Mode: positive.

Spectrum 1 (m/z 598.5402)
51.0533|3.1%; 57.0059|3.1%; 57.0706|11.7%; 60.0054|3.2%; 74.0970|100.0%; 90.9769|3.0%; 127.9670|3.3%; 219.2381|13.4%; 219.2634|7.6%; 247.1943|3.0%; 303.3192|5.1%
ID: Best ion formula, uncertain: C36H72NO5+. A better scan would help confirm this. Observed at 6.9 min.
Peak assignments: 57.0706 C4H9+; 74.0970 C4H12N+

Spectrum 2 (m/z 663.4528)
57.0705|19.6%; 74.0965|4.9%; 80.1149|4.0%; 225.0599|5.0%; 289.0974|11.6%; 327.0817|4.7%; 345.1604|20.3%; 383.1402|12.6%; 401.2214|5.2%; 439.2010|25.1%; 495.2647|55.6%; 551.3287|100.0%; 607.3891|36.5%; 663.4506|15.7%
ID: Best structure, with high confidence: Tris(2,4-di-tert-butylphenyl)phosphate, CC(C)(C)c1ccc(OP(=O)(Oc2ccc(C(C)(C)C)cc2C(C)(C)C)Oc2ccc(C(C)(C)C)cc2C(C)(C)C)c(C(C)(C)C)c1 (C42H63O4P, [M+H]+). Observed at 6.8 min.

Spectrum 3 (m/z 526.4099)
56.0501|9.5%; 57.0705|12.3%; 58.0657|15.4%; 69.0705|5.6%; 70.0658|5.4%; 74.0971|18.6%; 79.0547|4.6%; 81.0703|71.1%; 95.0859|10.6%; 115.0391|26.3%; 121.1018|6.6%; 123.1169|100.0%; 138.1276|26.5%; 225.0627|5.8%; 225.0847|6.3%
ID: Best ion formula, uncertain: C30H56NO6+. Observed at 6.7 min.
Peak assignments: 56.0501 C3H6N+; 57.0705 C4H9+; 58.0657 C3H8N+; 69.0705 C5H9+; 70.0658 C4H8N+; 74.0971 C4H12N+; 79.0547 C6H7+; 81.0703 C6H9+; 95.0859 C7H11+; 115.0391 C5H7O3+; 121.1018 C9H13+; 123.1169 C9H15+; 138.1276 C9H16N+

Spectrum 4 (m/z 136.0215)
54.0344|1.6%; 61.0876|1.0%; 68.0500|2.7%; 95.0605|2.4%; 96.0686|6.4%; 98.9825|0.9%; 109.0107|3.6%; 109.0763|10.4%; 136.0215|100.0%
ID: Best ion formula, uncertain: C7H6NS+. Observed at 6.7 min.

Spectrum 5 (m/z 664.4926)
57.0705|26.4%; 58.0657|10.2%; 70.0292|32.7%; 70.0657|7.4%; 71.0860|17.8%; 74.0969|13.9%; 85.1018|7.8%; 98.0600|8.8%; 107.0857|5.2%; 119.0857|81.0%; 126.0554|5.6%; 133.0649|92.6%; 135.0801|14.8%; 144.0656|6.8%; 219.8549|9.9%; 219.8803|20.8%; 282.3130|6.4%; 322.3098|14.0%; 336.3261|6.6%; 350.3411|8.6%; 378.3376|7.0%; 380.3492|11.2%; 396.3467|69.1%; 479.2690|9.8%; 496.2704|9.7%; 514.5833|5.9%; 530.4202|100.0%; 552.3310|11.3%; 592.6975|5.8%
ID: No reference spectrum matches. No formula scored well. Low-mass fragments fit 144.0656 C6H10NO3+, 126.0554 C6H8NO2+, 119.0857 C9H11+, 107.0857 C8H11+, 98.0600 C5H8NO+, 74.0969 C4H12N+, 71.0860 C5H11+, 70.0292 C3H4NO+, 58.0657 C3H8N+. Observed at 7.0 min.

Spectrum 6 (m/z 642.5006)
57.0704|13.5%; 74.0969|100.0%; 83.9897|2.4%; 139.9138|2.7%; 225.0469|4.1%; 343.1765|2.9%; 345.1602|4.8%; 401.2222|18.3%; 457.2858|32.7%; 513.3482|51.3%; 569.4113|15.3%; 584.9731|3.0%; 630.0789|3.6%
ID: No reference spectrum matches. No formula scored well. Low-mass fragments fit 74.0969 C4H12N+, 57.0704 C4H9+. Observed at 6.9 min.

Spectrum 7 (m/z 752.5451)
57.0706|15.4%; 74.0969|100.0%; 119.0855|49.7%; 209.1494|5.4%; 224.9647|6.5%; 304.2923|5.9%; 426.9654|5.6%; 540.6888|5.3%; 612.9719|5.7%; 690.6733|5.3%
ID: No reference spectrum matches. Tentative formulas, best first: C46H74NO7+ (score 0.30, explains 45%). Low-mass fragments fit 119.0855 C9H11+, 74.0969 C4H12N+. Observed at 6.7 min.

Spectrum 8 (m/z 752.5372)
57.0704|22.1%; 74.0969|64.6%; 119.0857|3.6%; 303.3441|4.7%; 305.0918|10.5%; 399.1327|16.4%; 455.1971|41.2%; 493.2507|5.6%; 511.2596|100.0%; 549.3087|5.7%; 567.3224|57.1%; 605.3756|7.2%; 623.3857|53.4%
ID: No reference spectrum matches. No formula scored well. Low-mass fragments fit 74.0969 C4H12N+, 57.0704 C4H9+. Observed at 6.8 min.

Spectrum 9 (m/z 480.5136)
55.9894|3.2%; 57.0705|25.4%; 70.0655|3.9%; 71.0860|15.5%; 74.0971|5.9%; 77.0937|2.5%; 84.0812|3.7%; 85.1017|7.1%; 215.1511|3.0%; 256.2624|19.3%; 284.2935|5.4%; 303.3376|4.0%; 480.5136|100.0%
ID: Ion C32H66NO+, likely [M+H]+ of C32H65NO; structure open. Observed at 6.8 min.
Peak assignments: 57.0705 C4H9+; 70.0655 C4H8N+; 71.0860 C5H11+; 74.0971 C4H12N+; 84.0812 C5H10N+; 85.1017 C6H13+; 480.5136 C32H66NO+ (precursor)

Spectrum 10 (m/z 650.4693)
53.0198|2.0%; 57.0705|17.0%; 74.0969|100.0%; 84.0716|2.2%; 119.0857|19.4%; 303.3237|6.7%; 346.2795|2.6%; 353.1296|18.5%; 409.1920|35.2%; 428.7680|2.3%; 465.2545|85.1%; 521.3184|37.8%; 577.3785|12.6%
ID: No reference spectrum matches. No formula scored well. Low-mass fragments fit 119.0857 C9H11+, 74.0969 C4H12N+. Observed at 6.8 min.

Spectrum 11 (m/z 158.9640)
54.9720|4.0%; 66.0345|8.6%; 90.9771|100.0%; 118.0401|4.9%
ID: Reads as inorganic or metal-containing ion. Observed at 6.8 min.

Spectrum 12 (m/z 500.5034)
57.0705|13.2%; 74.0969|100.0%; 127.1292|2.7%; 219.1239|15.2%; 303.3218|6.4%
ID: Best ion formula, uncertain: C31H66NO3+. Observed at 6.8 min.
Peak assignments: 57.0705 C4H9+

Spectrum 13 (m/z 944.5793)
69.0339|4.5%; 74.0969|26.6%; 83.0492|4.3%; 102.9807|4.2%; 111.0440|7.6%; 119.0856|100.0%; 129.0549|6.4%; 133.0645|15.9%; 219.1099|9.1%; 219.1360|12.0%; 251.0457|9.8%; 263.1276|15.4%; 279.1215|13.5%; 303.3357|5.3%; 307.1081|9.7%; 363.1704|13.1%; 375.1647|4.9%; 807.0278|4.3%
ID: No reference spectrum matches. No formula scored well. Low-mass fragments fit 129.0549 C6H9O3+, 119.0856 C9H11+, 111.0440 C6H7O2+, 74.0969 C4H12N+. Observed at 6.7 min.

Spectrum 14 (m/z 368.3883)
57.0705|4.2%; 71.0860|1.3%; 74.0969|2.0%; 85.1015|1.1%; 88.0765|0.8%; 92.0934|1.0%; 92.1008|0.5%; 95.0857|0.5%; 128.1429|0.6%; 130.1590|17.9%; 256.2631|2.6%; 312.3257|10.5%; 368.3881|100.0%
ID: [M+H]+ of C24H49NO; a weak lead is N,N-dibutylhexadecanamide, CCCCCCCCCCCCCCCC(=O)N(CCCC)CCCC or something close to it. Observed at 6.9 min.
Peak assignments: 57.0705 C4H9+; 71.0860 C5H11+; 74.0969 C4H12N+; 85.1015 C6H13+; 88.0765 C4H10NO+; 130.1590 C8H20N+; 256.2631 C16H34NO+ (loss of C8H16); 312.3257 C20H42NO+ (loss of C4H8); 368.3881 C24H50NO+ (precursor)
Chance of each structure for C24H49NO [M+H]+: N,N-dibutylhexadecanamide, CCCCCCCCCCCCCCCC(=O)N(CCCC)CCCC (50%); other (50%)

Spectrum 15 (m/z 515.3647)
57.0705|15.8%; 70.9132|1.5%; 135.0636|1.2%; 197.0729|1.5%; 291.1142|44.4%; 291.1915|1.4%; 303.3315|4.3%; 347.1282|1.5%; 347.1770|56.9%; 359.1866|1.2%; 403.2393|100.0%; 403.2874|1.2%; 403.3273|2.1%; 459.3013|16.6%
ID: Ion C32H52O3P+, likely [M+H]+ of C32H51O3P; structure open. Class: Benzene and substituted derivatives. Observed at 6.7 min.
Peak assignments: 57.0705 C4H9+; 291.1142 C16H20O3P+; 347.1770 C20H28O3P+ (loss of C12H24); 403.2393 C24H36O3P+ (loss of C8H16)
Chance of each structure for C32H51O3P [M+H]+: Irgafos 38, CCOP(Oc1c(C)cc(C(C)(C)C)cc1C(C)(C)C)Oc1c(C)cc(C(C)(C)C)cc1C(C)(C)C (21%); CCCCOP(Oc1ccc(C(C)(C)C)cc1C(C)(C)C)Oc1ccc(C(C)(C)C)cc1C(C)(C)C (in silico) (7%); tert-butyl bis(2,4-ditert-butylphenyl) phosphite, CC(C)(C)OP(Oc1ccc(C(C)(C)C)cc1C(C)(C)C)Oc1ccc(C(C)(C)C)cc1C(C)(C)C (7%); other (65%)

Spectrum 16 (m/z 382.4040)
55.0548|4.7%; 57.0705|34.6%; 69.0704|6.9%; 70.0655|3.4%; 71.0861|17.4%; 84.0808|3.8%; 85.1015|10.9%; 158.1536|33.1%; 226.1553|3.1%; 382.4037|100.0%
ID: Ion C25H52NO+, likely [M+H]+ of C25H51NO; structure open. Observed at 6.8 min.
Peak assignments: 55.0548 C4H7+; 57.0705 C4H9+; 69.0704 C5H9+; 70.0655 C4H8N+; 71.0861 C5H11+; 84.0808 C5H10N+; 85.1015 C6H13+; 158.1536 C9H20NO+; 382.4037 C25H52NO+ (precursor)

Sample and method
Organisms in the study include: Pseudomonas fluorescens CHA0, Pseudomonas donghuensis, Pseudomonas chlororaphis
Acquired on: Q Exactive HF
Preparation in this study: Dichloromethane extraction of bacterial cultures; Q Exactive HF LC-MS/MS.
Run details: extract: dichloromethane
Data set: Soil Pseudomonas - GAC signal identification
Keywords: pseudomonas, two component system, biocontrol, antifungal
